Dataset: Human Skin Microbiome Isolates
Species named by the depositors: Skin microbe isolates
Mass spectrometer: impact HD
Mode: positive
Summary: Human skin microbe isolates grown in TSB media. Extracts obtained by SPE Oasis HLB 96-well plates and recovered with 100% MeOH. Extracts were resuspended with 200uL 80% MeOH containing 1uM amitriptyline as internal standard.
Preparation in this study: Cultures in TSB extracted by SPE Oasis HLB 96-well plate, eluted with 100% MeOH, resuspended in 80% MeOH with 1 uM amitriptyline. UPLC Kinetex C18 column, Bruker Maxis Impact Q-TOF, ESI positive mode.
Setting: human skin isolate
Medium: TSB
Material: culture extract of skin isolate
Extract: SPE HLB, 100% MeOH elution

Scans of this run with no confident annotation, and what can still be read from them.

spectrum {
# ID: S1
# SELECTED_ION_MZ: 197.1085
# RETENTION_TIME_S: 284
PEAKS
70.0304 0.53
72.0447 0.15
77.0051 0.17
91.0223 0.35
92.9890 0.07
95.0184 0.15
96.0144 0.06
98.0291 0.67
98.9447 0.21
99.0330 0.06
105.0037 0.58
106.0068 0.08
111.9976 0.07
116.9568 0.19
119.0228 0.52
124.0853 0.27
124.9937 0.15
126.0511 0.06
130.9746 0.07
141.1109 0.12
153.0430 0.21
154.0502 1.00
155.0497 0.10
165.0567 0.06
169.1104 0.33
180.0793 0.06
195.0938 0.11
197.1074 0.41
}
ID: No confident match or formula.

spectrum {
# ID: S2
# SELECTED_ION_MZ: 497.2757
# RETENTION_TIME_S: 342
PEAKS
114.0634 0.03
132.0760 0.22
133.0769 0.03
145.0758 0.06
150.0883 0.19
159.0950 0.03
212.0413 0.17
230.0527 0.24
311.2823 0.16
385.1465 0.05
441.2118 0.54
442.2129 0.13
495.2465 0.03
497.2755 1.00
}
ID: Tentative composition C26H34N8NaO+. A better scan would help confirm this. Confidence 0.78.
Peak formulas, by exact mass: 497.2755 = precursor | 441.2118 = C22H26N8NaO+ loss of C4H8 | 212.0413 = C7H5N6NaO+• | 150.0883 = C7H13NNaO+ | 145.0758 = C9H9N2+

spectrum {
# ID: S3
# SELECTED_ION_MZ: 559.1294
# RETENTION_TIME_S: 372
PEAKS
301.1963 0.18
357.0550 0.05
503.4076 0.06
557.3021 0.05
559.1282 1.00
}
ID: Tentative composition C26H25ClN6NaO3S+. A better scan would help confirm this.

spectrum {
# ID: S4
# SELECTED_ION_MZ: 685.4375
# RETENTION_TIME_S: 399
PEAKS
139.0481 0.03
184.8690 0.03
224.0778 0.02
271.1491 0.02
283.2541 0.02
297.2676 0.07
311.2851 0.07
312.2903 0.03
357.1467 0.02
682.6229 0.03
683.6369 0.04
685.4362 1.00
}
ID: Tentative composition C42H63NaO4P+. A better scan would help confirm this.

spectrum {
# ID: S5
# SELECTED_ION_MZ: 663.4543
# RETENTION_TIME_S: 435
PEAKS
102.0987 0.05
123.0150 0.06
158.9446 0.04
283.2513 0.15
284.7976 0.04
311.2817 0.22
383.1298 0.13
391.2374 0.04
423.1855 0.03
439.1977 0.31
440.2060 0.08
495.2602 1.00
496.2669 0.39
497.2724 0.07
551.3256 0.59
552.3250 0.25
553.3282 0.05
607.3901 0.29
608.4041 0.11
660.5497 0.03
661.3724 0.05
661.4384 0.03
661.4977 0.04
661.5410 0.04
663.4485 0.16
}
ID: Composition C42H64O4P+; not identified further. A better scan would help confirm this. Some main peaks are unassigned, so the spectrum may be mixed.

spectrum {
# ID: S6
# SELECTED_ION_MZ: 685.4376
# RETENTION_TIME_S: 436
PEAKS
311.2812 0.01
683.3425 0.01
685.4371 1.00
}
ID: Tentative composition C37H67O7P2+. A better scan would help confirm this.

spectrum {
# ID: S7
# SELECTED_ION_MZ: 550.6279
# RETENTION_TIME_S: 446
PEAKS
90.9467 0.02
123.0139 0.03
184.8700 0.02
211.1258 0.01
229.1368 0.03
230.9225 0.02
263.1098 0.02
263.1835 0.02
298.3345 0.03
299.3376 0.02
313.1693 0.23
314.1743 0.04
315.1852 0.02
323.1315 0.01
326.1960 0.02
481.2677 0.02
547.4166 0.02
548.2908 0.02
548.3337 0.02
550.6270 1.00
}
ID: Reads as inorganic or metal-containing ion. A better scan would help confirm this. Confidence 0.59.

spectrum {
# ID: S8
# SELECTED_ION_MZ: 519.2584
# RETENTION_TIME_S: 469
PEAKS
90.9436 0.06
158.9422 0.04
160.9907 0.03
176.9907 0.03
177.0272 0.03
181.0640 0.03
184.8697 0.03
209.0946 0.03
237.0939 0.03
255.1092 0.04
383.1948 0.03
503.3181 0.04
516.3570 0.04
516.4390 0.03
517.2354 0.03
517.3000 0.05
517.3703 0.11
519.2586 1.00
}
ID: Tentative composition C27H34F3N4O3+. A better scan would help confirm this.

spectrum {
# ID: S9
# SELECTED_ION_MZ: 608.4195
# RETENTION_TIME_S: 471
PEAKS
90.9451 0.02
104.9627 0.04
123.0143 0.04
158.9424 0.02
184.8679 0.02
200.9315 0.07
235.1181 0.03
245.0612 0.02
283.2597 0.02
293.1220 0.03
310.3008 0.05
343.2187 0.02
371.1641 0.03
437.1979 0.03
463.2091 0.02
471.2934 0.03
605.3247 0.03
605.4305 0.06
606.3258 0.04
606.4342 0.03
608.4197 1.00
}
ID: Tentative composition C31H64NO6P2+. A better scan would help confirm this.

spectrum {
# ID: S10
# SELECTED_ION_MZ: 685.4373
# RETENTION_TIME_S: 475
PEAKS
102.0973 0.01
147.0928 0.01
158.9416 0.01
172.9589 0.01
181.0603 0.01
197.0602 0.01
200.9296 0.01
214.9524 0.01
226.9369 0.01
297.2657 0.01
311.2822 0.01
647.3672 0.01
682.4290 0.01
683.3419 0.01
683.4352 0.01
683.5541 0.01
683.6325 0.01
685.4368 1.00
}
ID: Composition C42H63NaO4P+; not identified further. This ion alone may not settle the call.

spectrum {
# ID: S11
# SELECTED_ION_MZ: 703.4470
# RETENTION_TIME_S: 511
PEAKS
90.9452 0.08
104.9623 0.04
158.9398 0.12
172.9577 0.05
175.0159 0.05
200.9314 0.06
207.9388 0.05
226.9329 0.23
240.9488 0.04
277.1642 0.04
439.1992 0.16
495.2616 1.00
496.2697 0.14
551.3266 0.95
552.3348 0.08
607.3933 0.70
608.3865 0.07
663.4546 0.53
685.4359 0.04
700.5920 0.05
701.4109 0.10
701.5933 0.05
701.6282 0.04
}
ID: Tentative composition C42H65NaO5P+.

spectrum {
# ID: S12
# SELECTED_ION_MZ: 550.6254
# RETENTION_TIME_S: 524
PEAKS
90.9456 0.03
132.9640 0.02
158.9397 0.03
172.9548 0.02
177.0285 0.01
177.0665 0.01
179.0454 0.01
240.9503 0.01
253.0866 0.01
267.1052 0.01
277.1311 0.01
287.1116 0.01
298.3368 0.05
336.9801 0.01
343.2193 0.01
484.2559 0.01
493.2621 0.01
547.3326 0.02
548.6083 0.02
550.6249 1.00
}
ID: Reads as inorganic or metal-containing ion. A better scan would help confirm this. Confidence 0.77.

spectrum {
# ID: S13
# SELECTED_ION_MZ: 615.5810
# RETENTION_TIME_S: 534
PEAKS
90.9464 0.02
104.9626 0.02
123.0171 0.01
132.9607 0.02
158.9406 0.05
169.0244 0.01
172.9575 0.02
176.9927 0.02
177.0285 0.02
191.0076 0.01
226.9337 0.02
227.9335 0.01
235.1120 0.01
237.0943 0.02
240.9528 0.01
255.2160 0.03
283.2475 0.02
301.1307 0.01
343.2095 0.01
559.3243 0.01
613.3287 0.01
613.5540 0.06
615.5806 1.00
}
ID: Reads as inorganic or metal-containing ion. Confidence 0.80.

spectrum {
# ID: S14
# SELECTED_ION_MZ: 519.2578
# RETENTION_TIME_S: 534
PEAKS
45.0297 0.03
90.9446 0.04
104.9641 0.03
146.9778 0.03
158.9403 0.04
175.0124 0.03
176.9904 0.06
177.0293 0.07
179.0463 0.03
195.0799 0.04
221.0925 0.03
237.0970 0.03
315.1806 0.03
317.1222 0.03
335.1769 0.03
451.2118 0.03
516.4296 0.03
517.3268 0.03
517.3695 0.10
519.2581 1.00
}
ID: Tentative composition C27H34F3N4O3+. A better scan would help confirm this.

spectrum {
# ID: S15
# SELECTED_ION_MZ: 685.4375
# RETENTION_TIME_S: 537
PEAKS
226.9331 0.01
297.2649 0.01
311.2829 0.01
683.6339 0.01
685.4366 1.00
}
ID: Tentative composition C42H63NaO4P+. This ion alone may not settle the call.
